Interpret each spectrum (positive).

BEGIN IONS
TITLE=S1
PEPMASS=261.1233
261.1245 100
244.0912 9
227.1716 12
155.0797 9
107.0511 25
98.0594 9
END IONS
Likely formula C14H16N2O3 ([M+H]+, ion C14H17N2O3+). RT = 102 s

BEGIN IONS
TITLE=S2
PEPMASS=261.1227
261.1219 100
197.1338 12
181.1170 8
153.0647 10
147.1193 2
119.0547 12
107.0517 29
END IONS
The ion is C14H17N2O3+. This scan alone may not settle the call. RT = 102 s

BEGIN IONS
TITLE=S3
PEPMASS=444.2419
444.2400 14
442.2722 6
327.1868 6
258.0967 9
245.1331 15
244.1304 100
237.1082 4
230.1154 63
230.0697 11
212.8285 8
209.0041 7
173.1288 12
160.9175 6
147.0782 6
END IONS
Likely formula C19H33N5O7 ([M+H]+, ion C19H34N5O7+). This scan alone may not settle the call. Estimated probability 0.90. RT = 103 s.
Chance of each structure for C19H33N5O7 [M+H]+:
- CCC(C)C(NC(=O)C(N)CO)C(=O)N1CCCC1C(=O)NC(CCC(N)=O)C(=O)O (in silico) 0.08
- CC(C)CC(NC(=O)C(N)CO)C(=O)N1CCCC1C(=O)NC(CCC(N)=O)C(=O)O (in silico) 0.05
- not listed 0.87
Assigned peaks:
- 173.1288 C8H17N2O2+
- 230.1154 C14H16NO2+
- 258.0967 C11H16NO6+ (loss of C8H18N4O)
- 444.2400 C19H34N5O7+ (precursor)

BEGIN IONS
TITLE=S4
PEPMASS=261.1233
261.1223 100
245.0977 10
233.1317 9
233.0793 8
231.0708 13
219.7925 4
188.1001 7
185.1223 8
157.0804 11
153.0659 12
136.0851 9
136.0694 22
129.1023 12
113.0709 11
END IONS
The ion is C14H17N2O3+. This scan alone may not settle the call. RT = 104 s

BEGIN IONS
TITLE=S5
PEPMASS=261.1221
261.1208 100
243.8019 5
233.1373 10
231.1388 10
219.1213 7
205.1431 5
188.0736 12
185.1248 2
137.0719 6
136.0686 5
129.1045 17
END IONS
Ion formula probably C14H17N2O3+. This scan alone may not settle the call. RT = 104 s

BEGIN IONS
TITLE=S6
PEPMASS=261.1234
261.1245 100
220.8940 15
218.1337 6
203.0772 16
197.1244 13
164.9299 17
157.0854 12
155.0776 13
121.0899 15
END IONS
Ion formula probably C14H17N2O3+. This scan alone may not settle the call. RT = 105 s

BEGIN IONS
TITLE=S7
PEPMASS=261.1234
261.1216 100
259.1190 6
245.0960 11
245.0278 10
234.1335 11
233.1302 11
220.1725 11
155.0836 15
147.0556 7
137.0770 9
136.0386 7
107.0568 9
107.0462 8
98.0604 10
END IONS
[M+H]+ of C14H16N2O3; a weak lead is cyclo(tyrosyl-prolyl), O=C1NC(Cc2ccc(O)cc2)C(=O)N2CCCC12 or something close to it. This scan alone may not settle the call. Estimated probability 0.55. RT = 107 s.
Chance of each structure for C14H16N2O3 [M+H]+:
- cyclo(tyrosyl-prolyl), O=C1NC(Cc2ccc(O)cc2)C(=O)N2CCCC12 0.31
- not listed 0.69
Assigned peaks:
- 98.0604 C5H8NO+ (loss of C9H9NO2)
- 107.0462 C2H7N2O3+ (loss of C12H10)
- 136.0386 C7H6NO2+ (loss of C7H11NO)
- 147.0556 C8H7N2O+ (loss of C6H10O2)
- 155.0836 C12H11+ (loss of C2H6N2O3)
- 233.1302 C13H17N2O2+ (loss of CO)

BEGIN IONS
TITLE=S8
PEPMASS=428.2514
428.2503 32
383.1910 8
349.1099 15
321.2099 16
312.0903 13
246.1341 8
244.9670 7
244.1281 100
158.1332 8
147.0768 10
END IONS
Likely formula C19H33N5O6 ([M+H]+, ion C19H34N5O6+). Likely class: Polypeptides. This scan alone may not settle the call. Estimated probability 0.86. RT = 108 s.
Chance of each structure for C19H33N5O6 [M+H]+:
- CCC(C)C(NC(=O)C(C)N)C(=O)N1CCCC1C(=O)NC(CCC(N)=O)C(=O)O (in silico) 0.11
- CC(C)CC(NC(=O)C(C)N)C(=O)N1CCCC1C(=O)NC(CCC(N)=O)C(=O)O (in silico) 0.07
- not listed 0.82
Assigned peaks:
- 147.0768 C5H11N2O3+
- 244.1281 C10H18N3O4+ (loss of C9H16N2O2)
- 321.2099 C13H29N4O5+ (loss of C6H5NO)
- 383.1910 C17H27N4O6+ (loss of C2H7N)
- 428.2503 C19H34N5O6+ (precursor)

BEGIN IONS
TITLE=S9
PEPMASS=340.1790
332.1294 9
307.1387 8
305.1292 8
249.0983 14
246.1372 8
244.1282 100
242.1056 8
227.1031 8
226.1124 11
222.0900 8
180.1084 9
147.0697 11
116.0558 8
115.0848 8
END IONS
Tentatively Alogliptin, Cn1c(=O)cc(N2CCCC(N)C2)n(Cc2ccccc2C#N)c1=O (C18H21N5O2, [M+H]+). This scan alone may not settle the call. Estimated probability 0.52. RT = 111 s.
Chance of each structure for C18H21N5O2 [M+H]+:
- Alogliptin, Cn1c(=O)cc(N2CCCC(N)C2)n(Cc2ccccc2C#N)c1=O 0.52
- not listed 0.48
Assigned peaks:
- 222.0900 C15H12NO+ (loss of C3H10N4O)

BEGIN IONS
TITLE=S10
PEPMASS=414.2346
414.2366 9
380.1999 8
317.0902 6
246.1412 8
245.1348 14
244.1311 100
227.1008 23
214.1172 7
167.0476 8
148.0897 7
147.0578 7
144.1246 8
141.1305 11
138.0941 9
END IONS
Likely formula C18H31N5O6 ([M+H]+, ion C18H32N5O6+). Likely class: Polypeptides. This scan alone may not settle the call. Estimated probability 0.93. RT = 115 s.
Chance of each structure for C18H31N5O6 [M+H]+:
- CC(N)C(=O)NC(C(=O)N1CCCC1C(=O)NC(CCC(N)=O)C(=O)O)C(C)C (in silico) 0.06
- CCC(C)C(NC(=O)CN)C(=O)N1CCCC1C(=O)NC(CCC(N)=O)C(=O)O (in silico) 0.05
- CC(C)CC(NC(=O)CN)C(=O)N1CCCC1C(=O)NC(CCC(N)=O)C(=O)O (in silico) 0.03
- not listed 0.86
Assigned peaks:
- 144.1246 C5H14N5+
- 167.0476 C12H7O+
- 214.1172 C9H16N3O3+
- 227.1008 C10H15N2O4+ (loss of C8H17N3O2)
- 244.1311 C15H18NO2+ (loss of C3H14N4O4)
- 246.1412 C10H20N3O4+ (loss of C8H12N2O2)
- 414.2366 C18H32N5O6+ (precursor)

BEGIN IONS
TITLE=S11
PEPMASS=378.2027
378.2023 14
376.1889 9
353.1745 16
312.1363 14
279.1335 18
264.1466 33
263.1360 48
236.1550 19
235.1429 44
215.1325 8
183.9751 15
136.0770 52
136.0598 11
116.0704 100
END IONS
Likely Tyr-Val-Pro, CC(C)C(NC(=O)C(N)Cc1ccc(O)cc1)C(=O)N1CCCC1C(=O)O or a close isomer (C19H27N3O5, [M+H]+). Likely class: Carboxylic acids and derivatives. Estimated probability 0.74. RT = 124 s.
Chance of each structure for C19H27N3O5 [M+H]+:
- Tyr-Val-Pro, CC(C)C(NC(=O)C(N)Cc1ccc(O)cc1)C(=O)N1CCCC1C(=O)O 0.74
- not listed 0.26
Assigned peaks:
- 116.0704 C5H10NO2+
- 136.0598 C4H10NO4+
- 235.1429 C13H19N2O2+ (loss of C6H9NO3)
- 263.1360 C14H19N2O3+ (loss of C5H9NO2)
- 264.1466 C17H18N3+ (loss of C2H10O5)
- 279.1335 C14H19N2O4+ (loss of C5H9NO)
- 312.1363 C17H18N3O3+ (loss of C2H10O2)
- 378.2023 C19H28N3O5+ (precursor)

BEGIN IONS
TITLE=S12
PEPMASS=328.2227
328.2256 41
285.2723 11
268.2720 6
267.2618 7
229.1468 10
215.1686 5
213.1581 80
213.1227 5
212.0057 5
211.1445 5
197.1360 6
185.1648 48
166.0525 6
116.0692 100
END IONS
[M+H]+ of C16H29N3O4; a weak lead is Ile-Val-Pro, CCC(C)C(N)C(=O)NC(C(=O)N1CCCC1C(=O)O)C(C)C or something close to it. Likely class: Carboxylic acids and derivatives. Estimated probability 0.52. RT = 130 s.
Chance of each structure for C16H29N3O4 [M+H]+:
- Val-Leu-Pro, CC(C)CC(NC(=O)C(N)C(C)C)C(=O)N1CCCC1C(=O)O 0.29
- Val-Ile-Pro, CCC(C)C(NC(=O)C(N)C(C)C)C(=O)N1CCCC1C(=O)O 0.14
- Ile-Val-Pro, CCC(C)C(N)C(=O)NC(C(=O)N1CCCC1C(=O)O)C(C)C 0.06
- Leu-Val-Pro, CC(C)CC(N)C(=O)NC(C(=O)N1CCCC1C(=O)O)C(C)C 0.05
- not listed 0.46
Assigned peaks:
- 116.0692 C5H10NO2+
- 185.1648 C10H21N2O+ (loss of C6H9NO3)
- 211.1445 C11H19N2O2+ (loss of C5H11NO2)
- 213.1227 C10H17N2O3+ (loss of C6H13NO)
- 213.1581 C11H21N2O2+ (loss of C5H9NO2)
- 328.2256 C16H30N3O4+ (precursor)

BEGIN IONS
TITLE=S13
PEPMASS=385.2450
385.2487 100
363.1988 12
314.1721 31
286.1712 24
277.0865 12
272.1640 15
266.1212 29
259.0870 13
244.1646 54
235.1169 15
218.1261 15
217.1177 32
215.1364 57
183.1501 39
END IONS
Unassigned. RT = 130 s

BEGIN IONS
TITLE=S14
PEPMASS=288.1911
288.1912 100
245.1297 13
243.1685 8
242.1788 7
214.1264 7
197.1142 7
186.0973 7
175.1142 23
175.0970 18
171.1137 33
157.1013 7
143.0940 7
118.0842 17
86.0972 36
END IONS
Likely formula C13H25N3O4 ([M+H]+, ion C13H26N3O4+). This scan alone may not settle the call. Estimated probability 0.92. RT = 131 s.
Assigned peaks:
- 86.0972 C5H12N+
- 118.0842 C5H12NO2+ (loss of C8H14N2O2)
- 157.1013 C12H13+ (loss of CH13N3O4)
- 171.1137 C8H15N2O2+ (loss of C5H11NO2)
- 175.0970 C8H15O4+ (loss of C5H11N3)
- 243.1685 C12H23N2O3+ (loss of CH3NO)
- 288.1912 C13H26N3O4+ (precursor)

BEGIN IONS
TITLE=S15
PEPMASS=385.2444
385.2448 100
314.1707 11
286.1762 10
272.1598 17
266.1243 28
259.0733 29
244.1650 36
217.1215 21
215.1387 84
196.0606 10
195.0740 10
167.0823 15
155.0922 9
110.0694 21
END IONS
Likely formula C18H32N4O5 ([M+H]+, ion C18H33N4O5+). This scan alone may not settle the call. Estimated probability 0.92. RT = 131 s.
Chance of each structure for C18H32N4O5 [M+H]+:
- CCC(C)C(N)C(=O)NCC(=O)N1CCCC1C(=O)NC(C(=O)O)C(C)C (in silico) 0.06
- CC(C)CC(N)C(=O)NCC(=O)N1CCCC1C(=O)NC(C(=O)O)C(C)C (in silico) 0.06
- not listed 0.88
Assigned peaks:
- 110.0694 C5H8N3+
- 155.0922 C6H11N4O+
- 167.0823 C8H11N2O2+
- 195.0740 C9H11N2O3+ (loss of C9H22N2O2)
- 196.0606 C9H10NO4+ (loss of C9H23N3O)
- 215.1387 C10H19N2O3+ (loss of C8H14N2O2)
- 244.1650 C11H22N3O3+ (loss of C7H11NO2)
- 272.1598 C12H22N3O4+ (loss of C6H11NO)
- 286.1762 C13H24N3O4+ (loss of C5H9NO)
- 314.1707 C14H24N3O5+ (loss of C4H9N)
- 385.2448 C18H33N4O5+ (precursor)

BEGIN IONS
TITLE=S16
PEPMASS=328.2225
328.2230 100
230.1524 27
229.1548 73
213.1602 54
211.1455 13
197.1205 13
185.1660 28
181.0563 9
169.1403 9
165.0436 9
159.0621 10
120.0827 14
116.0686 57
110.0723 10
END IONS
Likely formula C16H29N3O4 ([M+H]+, ion C16H30N3O4+). Estimated probability 0.76. RT = 133 s.
Chance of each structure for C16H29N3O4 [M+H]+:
- Val-Leu-Pro, CC(C)CC(NC(=O)C(N)C(C)C)C(=O)N1CCCC1C(=O)O 0.19
- Val-Ile-Pro, CCC(C)C(NC(=O)C(N)C(C)C)C(=O)N1CCCC1C(=O)O 0.15
- Ile-Val-Pro, CCC(C)C(N)C(=O)NC(C(=O)N1CCCC1C(=O)O)C(C)C 0.06
- Leu-Val-Pro, CC(C)CC(N)C(=O)NC(C(=O)N1CCCC1C(=O)O)C(C)C 0.05
- not listed 0.55
Assigned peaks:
- 116.0686 C5H10NO2+
- 185.1660 C10H21N2O+ (loss of C6H9NO3)
- 211.1455 C11H19N2O2+ (loss of C5H11NO2)
- 213.1602 C11H21N2O2+ (loss of C5H9NO2)
- 229.1548 C11H21N2O3+ (loss of C5H9NO)
- 230.1524 C15H20NO+ (loss of CH10N2O3)
- 328.2230 C16H30N3O4+ (precursor)

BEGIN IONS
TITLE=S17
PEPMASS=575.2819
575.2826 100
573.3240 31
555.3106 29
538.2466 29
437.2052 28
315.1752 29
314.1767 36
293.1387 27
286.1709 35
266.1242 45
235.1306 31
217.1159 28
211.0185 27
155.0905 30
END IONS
Ion formula probably C27H39N6O8+. This spectrum alone may not be enough to confirm it. Estimated probability 0.53. RT = 133 s.
Chance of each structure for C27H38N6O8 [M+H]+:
- NC(=O)CCC(NC(=O)C1CCCN1C(=O)C1CCCN1C(=O)C(N)Cc1ccccc1)C(=O)NC(CO)C(=O)O 0.33
- not listed 0.67
Assigned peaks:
- 155.0905 C6H11N4O+
- 286.1709 C8H24N5O6+
- 575.2826 C27H39N6O8+ (precursor)

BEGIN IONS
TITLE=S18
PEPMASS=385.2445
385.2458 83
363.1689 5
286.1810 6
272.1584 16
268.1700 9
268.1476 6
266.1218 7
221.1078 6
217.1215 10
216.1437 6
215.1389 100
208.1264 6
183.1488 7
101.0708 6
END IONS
Likely formula C18H32N4O5 ([M+H]+, ion C18H33N4O5+). This scan alone may not settle the call. Estimated probability 0.92. RT = 134 s.
Chance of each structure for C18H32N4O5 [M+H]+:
- CCC(C)C(N)C(=O)NCC(=O)N1CCCC1C(=O)NC(C(=O)O)C(C)C (in silico) 0.06
- CC(C)CC(N)C(=O)NCC(=O)N1CCCC1C(=O)NC(C(=O)O)C(C)C (in silico) 0.06
- not listed 0.88
Assigned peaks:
- 101.0708 C4H9N2O+
- 183.1488 C10H19N2O+
- 208.1264 C7H18N3O4+ (loss of C11H15NO)
- 215.1389 C10H19N2O3+ (loss of C8H14N2O2)
- 272.1584 C12H22N3O4+ (loss of C6H11NO)

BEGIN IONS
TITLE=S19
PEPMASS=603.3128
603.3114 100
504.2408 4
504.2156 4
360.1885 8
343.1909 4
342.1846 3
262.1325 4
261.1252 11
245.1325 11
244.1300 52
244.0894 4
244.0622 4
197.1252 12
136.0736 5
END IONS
Likely CC(C)C(N)C(=O)N1CCCC1C(=O)NC(Cc1ccc(O)cc1)C(=O)N1CCCC1C(=O)NC(CCC(N)=O)C(=O)O or a close isomer (C29H42N6O8, [M+H]+). Likely class: Polypeptides. Estimated probability 0.72. RT = 134 s.
Chance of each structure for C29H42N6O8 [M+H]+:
- CC(C)C(N)C(=O)N1CCCC1C(=O)NC(Cc1ccc(O)cc1)C(=O)N1CCCC1C(=O)NC(CCC(N)=O)C(=O)O 0.72
- not listed 0.28
Assigned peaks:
- 197.1252 C5H17N4O4+
- 262.1325 C17H16N3+
- 342.1846 C12H28N3O8+
- 504.2408 C24H34N5O7+ (loss of C5H9NO)
- 603.3114 C29H43N6O8+ (precursor)

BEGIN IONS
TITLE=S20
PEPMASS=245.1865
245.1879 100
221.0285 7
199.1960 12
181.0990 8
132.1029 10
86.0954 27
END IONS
Ion formula probably C12H25N2O3+. Estimated probability 0.60. RT = 136 s.
Chance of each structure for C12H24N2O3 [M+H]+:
- Leucylleucine, CC(C)CC(N)C(=O)NC(CC(C)C)C(=O)O 0.37
- not listed 0.63
Assigned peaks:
- 86.0954 C5H12N+ (loss of C7H13NO3)
- 132.1029 C6H14NO2+ (loss of C6H11NO)
- 245.1879 C12H25N2O3+ (precursor)

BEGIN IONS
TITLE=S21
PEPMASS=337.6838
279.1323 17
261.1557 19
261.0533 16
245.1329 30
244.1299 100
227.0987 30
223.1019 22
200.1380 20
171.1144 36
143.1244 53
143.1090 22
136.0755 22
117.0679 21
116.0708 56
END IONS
By mass alone: 116.0708 C5H10NO2+. RT = 137 s

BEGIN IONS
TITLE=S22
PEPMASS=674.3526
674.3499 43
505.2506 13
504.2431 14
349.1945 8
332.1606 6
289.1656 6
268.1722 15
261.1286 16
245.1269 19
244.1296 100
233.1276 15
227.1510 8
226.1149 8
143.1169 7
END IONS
Ion formula probably C32H48N7O9+. Estimated probability 0.58. RT = 137 s.
Chance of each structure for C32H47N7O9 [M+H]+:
- CC(N)C(=O)NC(C(=O)N1CCCC1C(=O)NC(Cc1ccc(O)cc1)C(=O)N1CCCC1C(=O)NC(CCC(N)=O)C(=O)O)C(C)C 0.20
- not listed 0.80
Assigned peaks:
- 143.1169 C7H15N2O+
- 226.1149 C5H16N5O5+
- 233.1276 C13H17N2O2+
- 245.1269 C14H17N2O2+
- 505.2506 C26H37N2O8+ (loss of C6H11N5O)
- 674.3499 C32H48N7O9+ (precursor)

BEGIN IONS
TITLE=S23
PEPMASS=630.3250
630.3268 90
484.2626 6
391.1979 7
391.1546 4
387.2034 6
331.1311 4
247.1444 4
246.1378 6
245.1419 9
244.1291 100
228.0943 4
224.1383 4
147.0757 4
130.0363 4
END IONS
Likely formula C30H43N7O8 ([M+H]+, ion C30H44N7O8+). Likely class: Polypeptides. This scan alone may not settle the call. Estimated probability 0.91. RT = 140 s.
Chance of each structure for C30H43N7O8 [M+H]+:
- NCCCCC(NC(=O)C1CCC(=O)N1)C(=O)NC(Cc1ccccc1)C(=O)N1CCCC1C(=O)NC(CCC(N)=O)C(=O)O (in silico) 0.21
- not listed 0.79
Assigned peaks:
- 147.0757 C5H11N2O3+
- 224.1383 C11H18N3O2+
- 630.3268 C30H44N7O8+ (precursor)

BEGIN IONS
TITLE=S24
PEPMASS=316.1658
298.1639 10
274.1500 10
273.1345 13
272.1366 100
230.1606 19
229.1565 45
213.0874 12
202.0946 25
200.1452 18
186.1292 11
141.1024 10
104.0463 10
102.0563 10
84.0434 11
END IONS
By mass alone: 102.0563 C4H8NO2+. Formula candidates: C17H22N3O3+, score 0.33. RT = 144 s

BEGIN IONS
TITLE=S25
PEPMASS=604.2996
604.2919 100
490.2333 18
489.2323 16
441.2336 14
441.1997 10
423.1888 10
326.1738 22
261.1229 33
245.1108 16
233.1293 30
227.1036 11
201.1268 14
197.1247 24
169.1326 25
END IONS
Ion formula probably C29H42N5O9+. Estimated probability 0.58. RT = 144 s.
Chance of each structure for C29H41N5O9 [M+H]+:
- beta-casochemotide-1, CC(C)C(NC(=O)C1CCCN1C(=O)C(N)Cc1ccc(O)cc1)C(=O)NC(CCC(=O)O)C(=O)N1CCCC1C(=O)O 0.38
- not listed 0.62
Assigned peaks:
- 169.1326 C9H17N2O+
- 197.1247 C5H17N4O4+
- 201.1268 C14H17O+
- 261.1229 C14H17N2O3+
- 326.1738 C20H24NO3+
- 489.2323 C24H33N4O7+ (loss of C5H9NO2)
- 604.2919 C29H42N5O9+ (precursor)

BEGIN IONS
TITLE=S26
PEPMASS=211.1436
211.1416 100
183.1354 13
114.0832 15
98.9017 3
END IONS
The ion is C11H19N2O2+. This scan alone may not settle the call. RT = 144 s

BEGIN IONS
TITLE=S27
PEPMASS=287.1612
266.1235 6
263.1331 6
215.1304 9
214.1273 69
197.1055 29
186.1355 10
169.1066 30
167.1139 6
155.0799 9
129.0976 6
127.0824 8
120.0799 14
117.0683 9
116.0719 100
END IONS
Ion formula probably C13H23N2O5+. This scan alone may not settle the call. Estimated probability 0.73. RT = 145 s.
Assigned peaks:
- 116.0719 C5H10NO2+ (loss of C8H13NO3)
- 117.0683 C9H9+ (loss of C4H14N2O5)
- 120.0799 C8H10N+ (loss of C5H13NO5)
- 155.0799 C7H11N2O2+ (loss of C6H12O3)
- 197.1055 C13H13N2+ (loss of H10O5)

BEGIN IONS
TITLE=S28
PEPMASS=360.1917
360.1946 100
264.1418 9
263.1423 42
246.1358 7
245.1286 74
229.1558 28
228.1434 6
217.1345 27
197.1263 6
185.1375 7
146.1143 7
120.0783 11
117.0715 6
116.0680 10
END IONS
[M+H]+ of C19H25N3O4; a weak lead is Pro-Phe-Pro, O=C(NC(Cc1ccccc1)C(=O)N1CCCC1C(=O)O)C1CCCN1 or something close to it. Estimated probability 0.65. RT = 147 s.
Chance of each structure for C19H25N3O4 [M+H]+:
- Pro-Phe-Pro, O=C(NC(Cc1ccccc1)C(=O)N1CCCC1C(=O)O)C1CCCN1 0.65
- Phe-Pro-Pro, NC(Cc1ccccc1)C(=O)N1CCCC1C(=O)N1CCCC1C(=O)O 0.08
- not listed 0.27
Assigned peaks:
- 197.1263 C10H17N2O2+ (loss of C9H9NO2)
- 217.1345 C13H17N2O+ (loss of C6H9NO3)
- 245.1286 C14H17N2O2+ (loss of C5H9NO2)
- 360.1946 C19H26N3O4+ (precursor)

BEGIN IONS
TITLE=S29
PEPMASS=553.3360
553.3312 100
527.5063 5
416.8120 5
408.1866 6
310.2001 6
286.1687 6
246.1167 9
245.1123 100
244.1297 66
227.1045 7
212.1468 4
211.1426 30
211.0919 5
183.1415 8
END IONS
Ion formula probably C26H45N6O7+. This scan alone may not settle the call. Estimated probability 0.73. RT = 148 s.
Chance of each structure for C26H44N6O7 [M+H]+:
- CC(C)CC(N)C(=O)N1CCCC1C(=O)NC(C(=O)N1CCCC1C(=O)NC(CCC(N)=O)C(=O)O)C(C)C 0.24
- not listed 0.76
Assigned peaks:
- 211.1426 C11H19N2O2+
- 286.1687 C8H24N5O6+
- 310.2001 C17H28NO4+
- 408.1866 C18H26N5O6+ (loss of C8H19NO)
- 553.3312 C26H45N6O7+ (precursor)

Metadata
Organism: Staphylococcus aureus
Acquired on: maXis
Material: bacterial isolate extract
Clinical group: atopic dermatitis
Extract: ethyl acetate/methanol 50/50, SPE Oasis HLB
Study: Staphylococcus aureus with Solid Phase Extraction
